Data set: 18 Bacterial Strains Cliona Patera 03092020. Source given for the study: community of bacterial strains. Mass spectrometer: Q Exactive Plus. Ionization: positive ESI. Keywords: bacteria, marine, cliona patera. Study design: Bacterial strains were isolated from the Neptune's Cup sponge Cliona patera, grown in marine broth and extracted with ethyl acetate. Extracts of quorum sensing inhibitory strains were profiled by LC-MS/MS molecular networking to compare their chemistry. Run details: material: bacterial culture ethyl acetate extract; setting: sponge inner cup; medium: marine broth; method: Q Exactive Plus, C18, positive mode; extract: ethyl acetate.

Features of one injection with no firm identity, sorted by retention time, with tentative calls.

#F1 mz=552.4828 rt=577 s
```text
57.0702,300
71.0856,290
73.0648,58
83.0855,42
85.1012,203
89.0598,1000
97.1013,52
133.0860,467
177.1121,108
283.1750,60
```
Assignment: [M+NH4]+ of C30H62O7; a weak lead is CCCCCCCCCCCCCCCCCCOCCOCCOCCOCCOCCOCCO or something close to it. Estimated probability 0.67.
Assigned peaks: m/z 283.1750 C12H27O7+ | m/z 97.1013 C7H13+ | m/z 85.1012 C6H13+ | m/z 83.0855 C6H11+ | m/z 73.0648 C4H9O+ | m/z 71.0856 C5H11+ | m/z 57.0702 C4H9+
Ranked candidates for C30H62O7 [M+NH4]+: CCCCCCCCCCCCCCCCCCOCCOCCOCCOCCOCCOCCO 0.67 | none of these 0.33

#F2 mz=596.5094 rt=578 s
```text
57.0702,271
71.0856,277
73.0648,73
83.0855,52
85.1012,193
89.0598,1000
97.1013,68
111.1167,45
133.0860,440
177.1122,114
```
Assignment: [M+NH4]+ of C32H66O8; a weak lead is CCCCCCCCCCCCCCCCCCOCCOCCOCCOCCOCCOCCOCCO or something close to it. Estimated probability 0.51.
Assigned peaks: m/z 111.1167 C8H15+ | m/z 97.1013 C7H13+ | m/z 85.1012 C6H13+ | m/z 83.0855 C6H11+ | m/z 73.0648 C4H9O+ | m/z 71.0856 C5H11+ | m/z 57.0702 C4H9+
Ranked candidates for C32H66O8 [M+NH4]+: CCCCCCCCCCCCCCCCCCOCCOCCOCCOCCOCCOCCOCCO 0.51 | none of these 0.49

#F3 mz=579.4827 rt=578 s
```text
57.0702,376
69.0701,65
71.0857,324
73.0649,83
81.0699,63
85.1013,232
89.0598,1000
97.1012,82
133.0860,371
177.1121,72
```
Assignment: Tentative composition C32H67O8+. Estimated probability 0.80.
Assigned peaks: m/z 97.1012 C7H13+ | m/z 85.1013 C6H13+ | m/z 81.0699 C6H9+ | m/z 73.0649 C4H9O+ | m/z 71.0857 C5H11+ | m/z 69.0701 C5H9+ | m/z 57.0702 C4H9+

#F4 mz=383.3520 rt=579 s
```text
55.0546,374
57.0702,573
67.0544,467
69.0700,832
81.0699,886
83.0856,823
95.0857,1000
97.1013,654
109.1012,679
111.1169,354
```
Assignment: Tentatively the lipid FA 24:1;O (C24H46O3, [M+H]+). Estimated probability 0.58.
Assigned peaks: m/z 111.1169 C8H15+ | m/z 109.1012 C8H13+ | m/z 97.1013 C7H13+ | m/z 95.0857 C7H11+ | m/z 83.0856 C6H11+ | m/z 81.0699 C6H9+ | m/z 69.0700 C5H9+ | m/z 67.0544 C5H7+ | m/z 57.0702 C4H9+ | m/z 55.0546 C4H7+

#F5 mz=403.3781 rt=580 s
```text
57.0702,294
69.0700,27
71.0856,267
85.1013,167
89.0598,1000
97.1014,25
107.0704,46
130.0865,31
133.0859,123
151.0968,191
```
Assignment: [M+H]+ of C24H50O4; probably 2-[2-(2-octadecoxyethoxy)ethoxy]ethanol, CCCCCCCCCCCCCCCCCCOCCOCCOCCO or a near isomer. Estimated probability 0.72.
Assigned peaks: m/z 151.0968 C6H15O4+ | m/z 107.0704 C4H11O3+ | m/z 85.1013 C6H13+ | m/z 71.0856 C5H11+ | m/z 57.0702 C4H9+
Ranked candidates for C24H50O4 [M+H]+: 2-[2-(2-octadecoxyethoxy)ethoxy]ethanol, CCCCCCCCCCCCCCCCCCOCCOCCOCCO 0.72 | none of these 0.28

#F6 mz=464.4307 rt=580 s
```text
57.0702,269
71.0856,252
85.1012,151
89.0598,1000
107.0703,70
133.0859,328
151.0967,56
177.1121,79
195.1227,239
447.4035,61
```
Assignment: [M+NH4]+ of C26H54O5; a weak lead is 2-[2-[2-(2-octadecoxyethoxy)ethoxy]ethoxy]ethanol, CCCCCCCCCCCCCCCCCCOCCOCCOCCOCCO or something close to it. Estimated probability 0.67.
Assigned peaks: m/z 447.4035 C26H55O5+ (NH3 lost) | m/z 195.1227 C8H19O5+ | m/z 151.0967 C6H15O4+ | m/z 107.0703 C4H11O3+ | m/z 85.1012 C6H13+ | m/z 71.0856 C5H11+ | m/z 57.0702 C4H9+
Ranked candidates for C26H54O5 [M+NH4]+: 2-[2-[2-(2-octadecoxyethoxy)ethoxy]ethoxy]ethanol, CCCCCCCCCCCCCCCCCCOCCOCCOCCOCCO 0.67 | none of these 0.33

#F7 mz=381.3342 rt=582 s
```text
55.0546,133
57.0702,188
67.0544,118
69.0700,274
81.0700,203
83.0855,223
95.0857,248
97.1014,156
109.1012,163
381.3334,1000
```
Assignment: Small ions: 109.1012 C8H13+, 97.1014 C7H13+, 95.0857 C7H11+, 83.0855 C6H11+, 81.0700 C6H9+, 69.0700 C5H9+, 67.0544 C5H7+, 57.0702 C4H9+, 55.0546 C4H7+. Ranked ion formulas (unconfirmed): C22H46NaO3+ (score 0.17, explains 100%).

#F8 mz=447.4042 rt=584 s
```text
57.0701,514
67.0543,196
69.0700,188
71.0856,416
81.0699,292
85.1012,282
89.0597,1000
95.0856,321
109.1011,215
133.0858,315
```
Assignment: C26H55O5+; most likely C26H54O5 as [M+H]+. No structure assigned. Class: Organooxygen compounds. A better scan would help confirm this. Estimated probability 0.86.
Assigned peaks: m/z 109.1011 C8H13+ | m/z 95.0856 C7H11+ | m/z 85.1012 C6H13+ | m/z 81.0699 C6H9+ | m/z 71.0856 C5H11+ | m/z 69.0700 C5H9+ | m/z 67.0543 C5H7+ | m/z 57.0701 C4H9+
Ranked candidates for C26H54O5 [M+H]+: 2-[2-[2-(2-octadecoxyethoxy)ethoxy]ethoxy]ethanol, CCCCCCCCCCCCCCCCCCOCCOCCOCCOCCO 0.43 | none of these 0.57

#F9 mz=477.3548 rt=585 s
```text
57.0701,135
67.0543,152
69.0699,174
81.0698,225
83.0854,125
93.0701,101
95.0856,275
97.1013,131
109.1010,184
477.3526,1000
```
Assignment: Small ions: 109.1010 C8H13+, 97.1013 C7H13+, 95.0856 C7H11+, 93.0701 C7H9+, 83.0854 C6H11+, 81.0698 C6H9+, 69.0699 C5H9+, 67.0543 C5H7+, 57.0701 C4H9+. Ranked ion formulas (unconfirmed): C24H49N2O7+ (score 0.15, explains 96%).

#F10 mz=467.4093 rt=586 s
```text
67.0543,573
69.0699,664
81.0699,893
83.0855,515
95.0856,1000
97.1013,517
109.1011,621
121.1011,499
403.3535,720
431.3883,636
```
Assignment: C29H55O4+; most likely C29H54O4 as [M+H]+. No structure assigned. Estimated probability 0.88.
Assigned peaks: m/z 431.3883 C29H51O2+ (2 H2O lost) | m/z 109.1011 C8H13+ | m/z 97.1013 C7H13+ | m/z 95.0856 C7H11+ | m/z 83.0855 C6H11+ | m/z 81.0699 C6H9+ | m/z 69.0699 C5H9+ | m/z 67.0543 C5H7+

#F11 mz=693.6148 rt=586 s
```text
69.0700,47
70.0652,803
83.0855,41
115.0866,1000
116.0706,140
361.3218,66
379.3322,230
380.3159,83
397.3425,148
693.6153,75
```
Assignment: C42H81N2O5+; most likely C42H80N2O5 as [M+H]+. No structure assigned. Estimated probability 0.98.
Assigned peaks: m/z 693.6153 precursor | m/z 397.3425 C23H45N2O3+ | m/z 380.3159 C23H42NO3+ | m/z 379.3322 C23H43N2O2+ | m/z 361.3218 C23H41N2O+ | m/z 116.0706 C5H10NO2+ | m/z 115.0866 C5H11N2O+ | m/z 83.0855 C6H11+ | m/z 70.0652 C4H8N+ | m/z 69.0700 C5H9+
Ranked candidates for C42H80N2O5 [M+H]+: CCCCCCCCCCCCCCCC(CC(=O)NC(CCCN)C(=O)O)OC(=O)CCCCCCCCCC1CC1CCCCCC 0.24 | CCCCCCCCCC=CCCCCCCCC(=O)OC(CCCCCCCCC)CCCCCCCC(=O)NC(CCCN)C(=O)O 0.03 | CCCCCCCCC=CCCCCCCCCC(=O)OC(CCCCCCCCCCCCCCC)CC(=O)NC(CCCN)C(=O)O (in silico) 0.03 | none of these 0.70

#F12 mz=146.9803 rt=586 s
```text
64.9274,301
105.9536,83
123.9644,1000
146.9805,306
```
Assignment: Reads as magnesium adduct ion (MgC2H4N2O2Cl+). Estimated probability 0.69.

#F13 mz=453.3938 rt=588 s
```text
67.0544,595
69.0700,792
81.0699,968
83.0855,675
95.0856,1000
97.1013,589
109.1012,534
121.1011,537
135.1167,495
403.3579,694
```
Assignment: Tentatively the lipid FA 27:2;O2 methyl ester (C28H52O4, [M+H]+). Estimated probability 0.59.
Assigned peaks: m/z 403.3579 C27H47O2+ (CH6O2 lost) | m/z 135.1167 C10H15+ | m/z 109.1012 C8H13+ | m/z 97.1013 C7H13+ | m/z 95.0856 C7H11+ | m/z 83.0855 C6H11+ | m/z 81.0699 C6H9+ | m/z 69.0700 C5H9+ | m/z 67.0544 C5H7+

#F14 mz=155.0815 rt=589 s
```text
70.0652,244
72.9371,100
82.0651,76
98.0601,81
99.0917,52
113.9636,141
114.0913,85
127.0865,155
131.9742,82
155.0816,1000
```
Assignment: [M+H]+ of C7H10N2O2; probably Cyclo-prolylglycine, O=C1NCC(=O)N2CCCC12 or a near isomer. Estimated probability 0.74.
Assigned peaks: m/z 155.0816 precursor | m/z 127.0865 C6H11N2O+ (CO lost) | m/z 99.0917 C5H11N2+ (C2O2 lost) | m/z 98.0601 C5H8NO+ (C2H3NO lost) | m/z 82.0651 C5H8N+ (C2H3NO2 lost) | m/z 70.0652 C4H8N+ (C3H3NO2 lost)
Ranked candidates for C7H10N2O2 [M+H]+: Cyclo-prolylglycine, O=C1NCC(=O)N2CCCC12 0.74 | none of these 0.26

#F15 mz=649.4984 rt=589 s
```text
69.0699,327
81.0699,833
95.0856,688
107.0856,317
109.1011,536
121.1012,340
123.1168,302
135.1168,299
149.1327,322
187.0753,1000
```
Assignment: [M+H]+ of C46H64O2; a weak lead is menaquinone-7, CC(C)=CCCC(C)=CCCC(C)=CCCC(C)=CCCC(C)=CCCC(C)=CCCC(C)=CCC1=C(C)C(=O)c2ccccc2C1=O or something close to it. Estimated probability 0.52.
Assigned peaks: m/z 187.0753 C12H11O2+ | m/z 149.1327 C11H17+ | m/z 135.1168 C10H15+ | m/z 123.1168 C9H15+ | m/z 109.1011 C8H13+ | m/z 107.0856 C8H11+ | m/z 95.0856 C7H11+ | m/z 81.0699 C6H9+ | m/z 69.0699 C5H9+
Ranked candidates for C46H64O2 [M+H]+: menaquinone-7, CC(C)=CCCC(C)=CCCC(C)=CCCC(C)=CCCC(C)=CCCC(C)=CCCC(C)=CCC1=C(C)C(=O)c2ccccc2C1=O 0.42 | CC=C(CCC=C(C)CCC=C(C)CCC=C(C)CCC=C(C)CCC=C(C)CCC=C(C)C)CC1=C(C)C(=O)c2ccccc2C1=O 0.05 | CC(C)=CCCC(C)=CCCC(C)=CCCC(C)=CC(CC=C(C)CCC=C(C)CCC=C(C)C)C1=C(C)C(=O)c2ccccc2C1=O 0.05 | none of these 0.48

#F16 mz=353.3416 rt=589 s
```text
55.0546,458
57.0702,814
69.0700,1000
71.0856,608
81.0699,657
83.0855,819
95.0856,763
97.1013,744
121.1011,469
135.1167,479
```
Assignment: Probably FA 23:1, C23H44O2, as [M+H]+. Estimated probability 0.83.
Assigned peaks: m/z 135.1167 C10H15+ | m/z 97.1013 C7H13+ | m/z 95.0856 C7H11+ | m/z 83.0855 C6H11+ | m/z 81.0699 C6H9+ | m/z 71.0856 C5H11+ | m/z 69.0700 C5H9+ | m/z 57.0702 C4H9+ | m/z 55.0546 C4H7+

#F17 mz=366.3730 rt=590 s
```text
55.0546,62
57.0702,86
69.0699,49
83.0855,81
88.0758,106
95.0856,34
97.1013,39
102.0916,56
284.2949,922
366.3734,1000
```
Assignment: [M+H]+ of C24H47NO; a weak lead is N-cyclohexyloctadecanamide, CCCCCCCCCCCCCCCCCC(=O)NC1CCCCC1 or something close to it. Estimated probability 0.70.
Assigned peaks: m/z 366.3734 precursor | m/z 284.2949 C18H38NO+ (C6H10 lost) | m/z 102.0916 C5H12NO+ | m/z 97.1013 C7H13+ | m/z 88.0758 C4H10NO+ | m/z 83.0855 C6H11+ | m/z 69.0699 C5H9+ | m/z 57.0702 C4H9+ | m/z 55.0546 C4H7+
Ranked candidates for C24H47NO [M+H]+: N-cyclohexyloctadecanamide, CCCCCCCCCCCCCCCCCC(=O)NC1CCCCC1 0.70 | none of these 0.30

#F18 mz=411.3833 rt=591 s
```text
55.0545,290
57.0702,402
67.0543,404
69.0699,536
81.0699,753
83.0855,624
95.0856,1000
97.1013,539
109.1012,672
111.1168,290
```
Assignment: Tentatively the lipid FA 26:1;O (C26H50O3, [M+H]+). Estimated probability 0.53.
Assigned peaks: m/z 111.1168 C8H15+ | m/z 109.1012 C8H13+ | m/z 97.1013 C7H13+ | m/z 95.0856 C7H11+ | m/z 83.0855 C6H11+ | m/z 81.0699 C6H9+ | m/z 69.0699 C5H9+ | m/z 67.0543 C5H7+ | m/z 57.0702 C4H9+ | m/z 55.0545 C4H7+

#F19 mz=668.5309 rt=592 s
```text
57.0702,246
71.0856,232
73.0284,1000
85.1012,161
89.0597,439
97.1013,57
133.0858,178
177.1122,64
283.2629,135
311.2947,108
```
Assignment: Small ions: 97.1013 C7H13+, 89.0597 C4H9O2+, 85.1012 C6H13+, 73.0284 C3H5O2+, 71.0856 C5H11+, 57.0702 C4H9+. Commonly read as 89.0597 (polyethylene glycol unit), though other structures fit. Ranked ion formulas (unconfirmed): C35H74NO10+ (score 0.21, explains 97%).

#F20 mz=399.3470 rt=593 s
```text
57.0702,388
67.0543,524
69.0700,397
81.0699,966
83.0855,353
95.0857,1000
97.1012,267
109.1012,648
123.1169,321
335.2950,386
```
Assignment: C24H47O4+; most likely C24H46O4 as [M+H]+. No structure assigned. Estimated probability 0.85.
Assigned peaks: m/z 335.2950 C22H39O2+ (C2H8O2 lost) | m/z 123.1169 C9H15+ | m/z 109.1012 C8H13+ | m/z 97.1012 C7H13+ | m/z 95.0857 C7H11+ | m/z 83.0855 C6H11+ | m/z 81.0699 C6H9+ | m/z 69.0700 C5H9+ | m/z 67.0543 C5H7+ | m/z 57.0702 C4H9+
Ranked candidates for C24H46O4 [M+H]+: Dilauroyl peroxide, CCCCCCCCCCCC(=O)OOC(=O)CCCCCCCCCCC 0.07 | CCCCCCCCCCCCCCCCC(C)(O)CC1(C)OC(=O)CC1O 0.04 | none of these 0.89

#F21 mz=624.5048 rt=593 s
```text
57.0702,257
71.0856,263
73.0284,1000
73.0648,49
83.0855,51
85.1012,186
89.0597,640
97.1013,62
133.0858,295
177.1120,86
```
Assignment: Tentative composition C33H70NO9+. This spectrum alone may not be enough to confirm it. Estimated probability 0.50.
Assigned peaks: m/z 97.1013 C7H13+ | m/z 85.1012 C6H13+ | m/z 83.0855 C6H11+ | m/z 73.0648 C4H9O+ | m/z 73.0284 C3H5O2+ | m/z 71.0856 C5H11+ | m/z 57.0702 C4H9+
Ranked candidates for C33H66O9 [M+NH4]+: CCCCCCCCCCOCCOCCOCCOCCOCCOCCOCCOC(=O)CCCCCCCC 0.32 | none of these 0.68

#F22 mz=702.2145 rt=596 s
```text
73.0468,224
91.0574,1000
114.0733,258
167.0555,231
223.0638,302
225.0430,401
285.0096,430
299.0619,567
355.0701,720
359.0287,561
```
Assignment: Reads as siloxane background ion. Estimated probability 0.95.

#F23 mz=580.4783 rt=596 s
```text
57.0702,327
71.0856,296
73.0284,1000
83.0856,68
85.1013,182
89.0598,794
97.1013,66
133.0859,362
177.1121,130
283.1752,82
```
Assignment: Tentative composition C31H66NO8+. Estimated probability 0.80.
Assigned peaks: m/z 283.1752 C12H27O7+ | m/z 97.1013 C7H13+ | m/z 85.1013 C6H13+ | m/z 83.0856 C6H11+ | m/z 73.0284 C3H5O2+ | m/z 71.0856 C5H11+ | m/z 57.0702 C4H9+

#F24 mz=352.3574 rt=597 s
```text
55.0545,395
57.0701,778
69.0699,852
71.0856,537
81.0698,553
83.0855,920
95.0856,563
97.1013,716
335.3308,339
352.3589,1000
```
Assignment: C23H46NO+; most likely C23H45NO as [M+H]+. No structure assigned. Estimated probability 0.93.
Assigned peaks: m/z 352.3589 precursor | m/z 335.3308 C23H43O+ (NH3 lost) | m/z 97.1013 C7H13+ | m/z 95.0856 C7H11+ | m/z 83.0855 C6H11+ | m/z 81.0698 C6H9+ | m/z 71.0856 C5H11+ | m/z 69.0699 C5H9+ | m/z 57.0701 C4H9+ | m/z 55.0545 C4H7+

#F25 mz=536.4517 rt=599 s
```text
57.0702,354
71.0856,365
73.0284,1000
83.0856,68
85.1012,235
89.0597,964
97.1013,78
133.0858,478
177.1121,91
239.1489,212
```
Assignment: C29H62NO7+; most likely C29H58O7 as [M+NH4]+. No structure assigned. Estimated probability 0.86.
Assigned peaks: m/z 239.1489 C10H23O6+ | m/z 97.1013 C7H13+ | m/z 85.1012 C6H13+ | m/z 83.0856 C6H11+ | m/z 73.0284 C3H5O2+ | m/z 71.0856 C5H11+ | m/z 57.0702 C4H9+

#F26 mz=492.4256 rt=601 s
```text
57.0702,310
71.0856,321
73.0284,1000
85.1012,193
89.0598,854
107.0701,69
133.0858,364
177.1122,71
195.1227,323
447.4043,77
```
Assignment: Tentative composition C27H58NO6+. Estimated probability 0.51.
Assigned peaks: m/z 447.4043 C26H55O5+ (CH3NO lost) | m/z 195.1227 C8H19O5+ | m/z 107.0701 C4H11O3+ | m/z 85.1012 C6H13+ | m/z 73.0284 C3H5O2+ | m/z 71.0856 C5H11+ | m/z 57.0702 C4H9+

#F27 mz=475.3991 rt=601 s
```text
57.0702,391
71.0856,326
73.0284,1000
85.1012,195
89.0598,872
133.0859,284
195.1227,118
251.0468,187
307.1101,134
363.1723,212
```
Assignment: Tentative composition C27H55O6+. Estimated probability 0.58.
Assigned peaks: m/z 195.1227 C8H19O5+ | m/z 85.1012 C6H13+ | m/z 73.0284 C3H5O2+ | m/z 71.0856 C5H11+ | m/z 57.0702 C4H9+

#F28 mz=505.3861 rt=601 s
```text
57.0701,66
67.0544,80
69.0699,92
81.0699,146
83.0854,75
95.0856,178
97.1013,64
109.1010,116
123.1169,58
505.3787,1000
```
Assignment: Small ions: 123.1169 C9H15+, 109.1010 C8H13+, 97.1013 C7H13+, 95.0856 C7H11+, 83.0854 C6H11+, 81.0699 C6H9+, 69.0699 C5H9+, 67.0544 C5H7+, 57.0701 C4H9+. Ranked ion formulas (unconfirmed): C31H53O5+ (score 0.34, explains 96%).

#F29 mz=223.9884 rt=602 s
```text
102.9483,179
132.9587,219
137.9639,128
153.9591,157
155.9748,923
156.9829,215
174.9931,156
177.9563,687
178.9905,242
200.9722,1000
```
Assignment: Reads as inorganic or metal-containing ion. Estimated probability 0.80.

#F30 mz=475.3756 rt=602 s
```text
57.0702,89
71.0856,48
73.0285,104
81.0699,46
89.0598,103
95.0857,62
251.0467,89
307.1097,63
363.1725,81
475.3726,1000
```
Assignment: Small ions: 95.0857 C7H11+, 89.0598 C4H9O2+, 81.0699 C6H9+, 73.0285 C3H5O2+, 71.0856 C5H11+, 57.0702 C4H9+. Commonly read as 89.0598 (polyethylene glycol unit), though other structures fit.

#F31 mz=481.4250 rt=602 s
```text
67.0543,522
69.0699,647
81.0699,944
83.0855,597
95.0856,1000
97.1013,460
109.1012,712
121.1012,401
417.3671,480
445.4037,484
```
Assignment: Tentatively the lipid FA 29:2;O2 methyl ester (C30H56O4, [M+H]+). Estimated probability 0.67.
Assigned peaks: m/z 445.4037 C30H53O2+ (2 H2O lost) | m/z 109.1012 C8H13+ | m/z 97.1013 C7H13+ | m/z 95.0856 C7H11+ | m/z 83.0855 C6H11+ | m/z 81.0699 C6H9+ | m/z 69.0699 C5H9+ | m/z 67.0543 C5H7+

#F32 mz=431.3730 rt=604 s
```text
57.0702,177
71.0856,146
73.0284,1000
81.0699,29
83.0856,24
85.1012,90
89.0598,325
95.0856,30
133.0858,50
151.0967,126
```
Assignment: Tentative composition C25H51O5+. Estimated probability 0.61.
Assigned peaks: m/z 151.0967 C6H15O4+ | m/z 85.1012 C6H13+ | m/z 73.0284 C3H5O2+ | m/z 71.0856 C5H11+ | m/z 57.0702 C4H9+

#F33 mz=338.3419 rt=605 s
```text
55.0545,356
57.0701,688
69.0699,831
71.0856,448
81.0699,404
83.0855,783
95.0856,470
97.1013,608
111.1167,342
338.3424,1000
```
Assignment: C22H44NO+; most likely C22H43NO as [M+H]+. No structure assigned. Estimated probability 0.93.
Assigned peaks: m/z 338.3424 precursor | m/z 111.1167 C8H15+ | m/z 97.1013 C7H13+ | m/z 95.0856 C7H11+ | m/z 83.0855 C6H11+ | m/z 81.0699 C6H9+ | m/z 71.0856 C5H11+ | m/z 69.0699 C5H9+ | m/z 57.0701 C4H9+ | m/z 55.0545 C4H7+

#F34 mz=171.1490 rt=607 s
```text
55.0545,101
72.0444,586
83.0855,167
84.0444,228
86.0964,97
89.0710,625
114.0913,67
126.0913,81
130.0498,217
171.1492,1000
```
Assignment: C9H19N2O+; most likely C9H18N2O as [M+H]+. No structure assigned. Estimated probability 0.84.
Assigned peaks: m/z 171.1492 precursor | m/z 126.0913 C7H12NO+ (C2H7N lost) | m/z 114.0913 C6H12NO+ (C3H7N lost) | m/z 89.0710 C3H9N2O+ (C6H10 lost) | m/z 86.0964 C5H12N+ (C4H7NO lost) | m/z 84.0444 C4H6NO+ (C5H13N lost) | m/z 83.0855 C6H11+ (C3H8N2O lost) | m/z 72.0444 C3H6NO+ (C6H13N lost) | m/z 55.0545 C4H7+
Ranked candidates for C9H18N2O [M+H]+: 3-Cyclohexyl-1,1-dimethylurea, CN(C)C(=O)NC1CCCCC1 0.39 | none of these 0.61
